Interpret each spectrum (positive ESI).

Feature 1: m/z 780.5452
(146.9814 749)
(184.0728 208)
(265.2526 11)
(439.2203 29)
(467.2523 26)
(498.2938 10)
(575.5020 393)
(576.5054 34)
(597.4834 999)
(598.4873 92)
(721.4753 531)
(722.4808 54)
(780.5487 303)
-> Tentatively the lipid PC 34:2 (C42H80NO8P, [M+Na]+). Confidence 0.60. tR 3152 s.
Peak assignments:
  146.9814 C2H5NaO4P+
  575.5020 C37H67O4+
  721.4753 C39H71NaO8P+ (loss of C3H9N)
  780.5487 C42H80NNaO8P+ (precursor)

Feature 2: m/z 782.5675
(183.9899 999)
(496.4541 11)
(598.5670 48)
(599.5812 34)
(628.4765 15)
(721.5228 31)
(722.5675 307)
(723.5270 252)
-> Ion formula probably C44H81NO8P+. Some main peaks are unassigned, so the spectrum may be mixed. tR 3139 s.

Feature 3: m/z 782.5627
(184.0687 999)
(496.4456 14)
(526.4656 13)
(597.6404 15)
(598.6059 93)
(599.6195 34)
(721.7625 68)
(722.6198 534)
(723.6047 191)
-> Ion formula probably C44H81NO8P+. Some main peaks are unassigned, so the spectrum may be mixed. tR 3197 s.

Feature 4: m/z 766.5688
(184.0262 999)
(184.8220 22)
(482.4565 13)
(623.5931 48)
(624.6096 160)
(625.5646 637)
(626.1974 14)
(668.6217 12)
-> Ion formula probably C44H81NO7P+. A better scan would help confirm this. Some main peaks are unassigned, so the spectrum may be mixed. tR 3172 s.

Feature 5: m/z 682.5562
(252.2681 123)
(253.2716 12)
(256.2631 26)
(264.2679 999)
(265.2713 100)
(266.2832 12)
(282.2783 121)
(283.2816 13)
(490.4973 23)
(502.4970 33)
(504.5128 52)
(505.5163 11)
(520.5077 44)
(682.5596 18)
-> Probably HexCer 34:1;O2, C40H77NO8, as [M+H-H2O]+. Confidence 0.81. tR 3148 s.
Peak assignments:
  252.2681 C17H34N+
  264.2679 C18H34N+
  282.2783 C18H36NO+
  504.5128 C34H66NO+
  520.5077 C34H66NO2+
  682.5596 C40H76NO7+ (precursor)

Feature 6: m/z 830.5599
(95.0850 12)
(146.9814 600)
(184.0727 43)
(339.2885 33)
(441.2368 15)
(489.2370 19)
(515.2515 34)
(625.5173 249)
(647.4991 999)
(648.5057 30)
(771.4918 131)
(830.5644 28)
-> C46H82NNaO8P+; most likely C46H82NO8P as [M+Na]+. No structure assigned. Likely class: Glycerophospholipids. Confidence 0.78. tR 3197 s.
Peak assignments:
  146.9814 C2H5NaO4P+
  771.4918 C43H73NaO8P+ (loss of C3H9N)
  830.5644 C46H82NNaO8P+ (precursor)

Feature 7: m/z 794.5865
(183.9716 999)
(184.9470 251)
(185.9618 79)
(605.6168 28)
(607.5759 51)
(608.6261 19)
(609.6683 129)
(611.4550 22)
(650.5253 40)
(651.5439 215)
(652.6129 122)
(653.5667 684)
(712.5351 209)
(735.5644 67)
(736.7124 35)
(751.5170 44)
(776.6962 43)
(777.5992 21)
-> Ion formula probably C42H85NO10P+. tR 3214 s.

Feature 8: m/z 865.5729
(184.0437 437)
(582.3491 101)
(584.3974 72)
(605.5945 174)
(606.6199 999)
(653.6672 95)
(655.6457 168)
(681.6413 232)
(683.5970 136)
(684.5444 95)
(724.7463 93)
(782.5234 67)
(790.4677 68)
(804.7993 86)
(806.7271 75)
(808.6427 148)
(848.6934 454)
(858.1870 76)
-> Probably PI 36:1, C45H85O13P, as [M+H]+. Another ion of the same compound would help confirm this. Confidence 0.70. tR 3178 s.

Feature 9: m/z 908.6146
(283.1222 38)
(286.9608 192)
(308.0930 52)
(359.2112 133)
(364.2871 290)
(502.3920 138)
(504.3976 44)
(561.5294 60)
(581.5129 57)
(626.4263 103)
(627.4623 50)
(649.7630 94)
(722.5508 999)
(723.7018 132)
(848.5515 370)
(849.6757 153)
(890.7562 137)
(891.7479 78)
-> Ion formula probably C47H91NO13P+. A better scan would help confirm this. tR 3216 s.

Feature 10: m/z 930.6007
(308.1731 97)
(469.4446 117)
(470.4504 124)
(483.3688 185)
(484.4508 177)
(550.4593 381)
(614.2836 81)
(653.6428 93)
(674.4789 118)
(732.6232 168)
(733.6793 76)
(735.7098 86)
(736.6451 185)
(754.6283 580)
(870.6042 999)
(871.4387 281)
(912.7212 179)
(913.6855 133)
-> Ion formula probably C49H89NO13P+. tR 3134 s.

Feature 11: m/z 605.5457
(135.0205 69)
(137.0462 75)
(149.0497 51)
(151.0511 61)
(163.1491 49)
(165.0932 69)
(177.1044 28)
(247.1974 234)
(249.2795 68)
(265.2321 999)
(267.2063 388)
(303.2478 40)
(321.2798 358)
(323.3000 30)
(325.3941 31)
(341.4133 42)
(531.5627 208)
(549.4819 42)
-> Ion formula probably C39H73O4+. A better scan would help confirm this. tR 3219 s.

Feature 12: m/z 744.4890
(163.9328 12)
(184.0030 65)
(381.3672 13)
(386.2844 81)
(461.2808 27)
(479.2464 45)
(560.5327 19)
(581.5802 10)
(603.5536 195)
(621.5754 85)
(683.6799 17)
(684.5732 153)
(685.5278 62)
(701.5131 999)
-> The ion is C41H72NNaO7P+. A better scan would help confirm this. tR 3207 s.

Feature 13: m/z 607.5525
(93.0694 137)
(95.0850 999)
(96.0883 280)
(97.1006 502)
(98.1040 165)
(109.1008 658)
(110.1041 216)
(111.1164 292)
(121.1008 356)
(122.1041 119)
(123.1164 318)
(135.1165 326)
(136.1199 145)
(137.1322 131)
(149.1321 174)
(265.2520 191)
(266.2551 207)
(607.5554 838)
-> By mass alone: 149.1321 C11H17+, 137.1322 C10H17+, 135.1165 C10H15+, 123.1164 C9H15+, 121.1008 C9H13+, 111.1164 C8H15+, 109.1008 C8H13+, 97.1006 C7H13+, 95.0850 C7H11+, 93.0694 C7H9+. Candidate ion formulas, none certain: C41H71N2O+, score 0.18. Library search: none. tR 3177 s.

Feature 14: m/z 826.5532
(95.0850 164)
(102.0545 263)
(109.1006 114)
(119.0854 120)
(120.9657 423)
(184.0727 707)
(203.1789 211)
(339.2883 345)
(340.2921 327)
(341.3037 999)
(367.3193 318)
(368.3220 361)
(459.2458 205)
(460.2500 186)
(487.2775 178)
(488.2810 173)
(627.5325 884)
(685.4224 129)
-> C45H81NO10P+; most likely C45H80NO10P as [M+H]+. No structure assigned. Confidence 0.87. tR 3107 s.
Chance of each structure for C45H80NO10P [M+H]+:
  CCCCCC=CCC=CCC=CCC=CCCCC(=O)OC(COC(=O)CCCCCCCCCCCCCCCCC)COP(=O)(O)OCCNCC(=O)O: 0.14
  something else: 0.86
Peak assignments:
  95.0850 C7H11+
  102.0545 C4H8NO2+
  109.1006 C8H13+
  119.0854 C9H11+
  184.0727 C5H15NO4P+
  203.1789 C15H23+
  339.2883 C21H39O3+
  341.3037 C21H41O3+
  367.3193 C23H43O3+
  627.5325 C41H71O4+

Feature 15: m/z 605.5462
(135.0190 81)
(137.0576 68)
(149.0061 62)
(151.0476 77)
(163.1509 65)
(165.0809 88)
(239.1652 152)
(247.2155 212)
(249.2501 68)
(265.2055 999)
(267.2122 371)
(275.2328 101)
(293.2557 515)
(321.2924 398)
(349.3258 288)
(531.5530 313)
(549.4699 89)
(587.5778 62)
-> The ion is C39H73O4+. A better scan would help confirm this. tR 3158 s.

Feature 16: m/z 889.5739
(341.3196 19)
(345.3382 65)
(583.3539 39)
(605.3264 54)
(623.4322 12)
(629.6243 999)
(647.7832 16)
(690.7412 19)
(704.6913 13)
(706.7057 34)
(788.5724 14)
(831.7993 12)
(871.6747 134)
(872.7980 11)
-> Ion formula probably C47H86O13P+. A better scan would help confirm this. tR 3098 s.

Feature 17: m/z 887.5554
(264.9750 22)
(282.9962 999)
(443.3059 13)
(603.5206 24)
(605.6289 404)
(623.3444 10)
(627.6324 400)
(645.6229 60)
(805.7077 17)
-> Probably PI 36:1, C45H85O13P, as [M+Na]+. A better scan would help confirm this. Confidence 0.75. tR 3181 s.

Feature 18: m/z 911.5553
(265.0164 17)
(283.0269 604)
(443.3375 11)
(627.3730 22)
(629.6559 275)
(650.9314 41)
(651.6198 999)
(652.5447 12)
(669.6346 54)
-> Ion formula probably C47H85NaO13P+. A better scan would help confirm this. tR 3099 s.

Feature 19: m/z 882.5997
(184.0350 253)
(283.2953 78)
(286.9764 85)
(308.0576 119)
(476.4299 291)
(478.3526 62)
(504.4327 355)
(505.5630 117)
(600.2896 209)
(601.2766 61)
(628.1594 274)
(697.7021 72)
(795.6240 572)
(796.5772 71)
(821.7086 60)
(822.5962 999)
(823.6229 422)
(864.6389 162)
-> Ion formula probably C45H89NO13P+. Another ion of the same compound would help confirm this. tR 3164 s.

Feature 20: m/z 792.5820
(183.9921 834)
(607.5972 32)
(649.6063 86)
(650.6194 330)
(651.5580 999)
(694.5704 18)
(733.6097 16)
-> Ion formula probably C46H83NO7P+. A better scan would help confirm this. Confidence 0.73. tR 3199 s.
Peak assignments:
  183.9921 C7H5O4P+•
  650.6194 C45H80NO+

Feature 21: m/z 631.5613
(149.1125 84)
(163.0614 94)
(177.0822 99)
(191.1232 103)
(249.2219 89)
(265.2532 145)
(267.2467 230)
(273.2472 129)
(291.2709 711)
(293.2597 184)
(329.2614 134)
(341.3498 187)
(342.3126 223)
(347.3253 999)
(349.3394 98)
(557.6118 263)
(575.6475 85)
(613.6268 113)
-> Ion formula probably C41H75O4+. tR 3210 s.

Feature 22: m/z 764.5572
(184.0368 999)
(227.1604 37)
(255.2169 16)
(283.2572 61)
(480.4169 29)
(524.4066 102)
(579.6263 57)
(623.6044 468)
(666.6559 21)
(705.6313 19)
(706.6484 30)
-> Ion formula probably C44H79NO7P+. A better scan would help confirm this. Confidence 0.67. tR 3140 s.
Peak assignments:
  184.0368 C4H11NO5P+

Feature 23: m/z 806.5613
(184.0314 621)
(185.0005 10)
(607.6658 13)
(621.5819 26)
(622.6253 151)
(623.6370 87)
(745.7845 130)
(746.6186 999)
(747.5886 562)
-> Ion formula probably C46H81NO8P+. Some main peaks are unassigned, so the spectrum may be mixed. tR 3195 s.

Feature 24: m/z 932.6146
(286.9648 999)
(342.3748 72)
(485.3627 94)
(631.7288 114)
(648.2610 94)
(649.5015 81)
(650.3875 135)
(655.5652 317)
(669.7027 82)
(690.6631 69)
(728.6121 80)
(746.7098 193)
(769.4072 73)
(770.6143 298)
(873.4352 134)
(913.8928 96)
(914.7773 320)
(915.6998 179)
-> Ion formula probably C49H91NO13P+. A better scan would help confirm this. tR 3171 s.

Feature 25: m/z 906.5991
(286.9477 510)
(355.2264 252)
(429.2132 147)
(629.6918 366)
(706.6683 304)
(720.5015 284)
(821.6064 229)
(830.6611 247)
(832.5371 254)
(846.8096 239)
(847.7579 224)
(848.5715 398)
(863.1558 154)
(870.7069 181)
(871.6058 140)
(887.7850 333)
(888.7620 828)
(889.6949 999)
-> Ion formula probably C47H89NO13P+. A better scan would help confirm this. tR 3094 s.

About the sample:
Species: Homo sapiens
MS platform: LTQ Orbitrap Velos
Sample metadata: time: 0 hours; material: Calu-3 2B4 cells; method: lipidomics, positive mode; treatment: MERS-CoV delta16 mutant infection
Dataset: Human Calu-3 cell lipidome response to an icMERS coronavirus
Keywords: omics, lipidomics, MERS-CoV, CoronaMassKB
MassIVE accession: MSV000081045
